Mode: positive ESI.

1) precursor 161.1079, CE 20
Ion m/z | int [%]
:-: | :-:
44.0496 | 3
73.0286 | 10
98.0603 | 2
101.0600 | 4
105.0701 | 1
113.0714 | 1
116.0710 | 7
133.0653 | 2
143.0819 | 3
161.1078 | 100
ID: The ion is C10H13N2+. A better scan would help confirm this.

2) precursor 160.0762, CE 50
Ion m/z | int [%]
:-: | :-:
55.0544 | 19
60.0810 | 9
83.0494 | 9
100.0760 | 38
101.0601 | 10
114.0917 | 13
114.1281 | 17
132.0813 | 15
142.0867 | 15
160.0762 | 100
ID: C10H10NO+; most likely C10H9NO as [M+H]+. No structure assigned.

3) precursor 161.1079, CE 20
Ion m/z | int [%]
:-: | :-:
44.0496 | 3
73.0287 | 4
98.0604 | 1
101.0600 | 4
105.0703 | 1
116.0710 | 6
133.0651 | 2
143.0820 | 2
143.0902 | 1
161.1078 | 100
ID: The ion is C10H13N2+. A better scan would help confirm this.

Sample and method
Mass spectrometer: Thermo Orbitrap Exploris 480
Extract: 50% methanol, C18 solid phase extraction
Material: feces
Clinical group: healthy control
Sample metadata: condition: Control; sample source: Fecal sample; chromatography: Reversed phase; CORTECS UPLC T3 (50 x 2.1mm, 1.6um)
Title: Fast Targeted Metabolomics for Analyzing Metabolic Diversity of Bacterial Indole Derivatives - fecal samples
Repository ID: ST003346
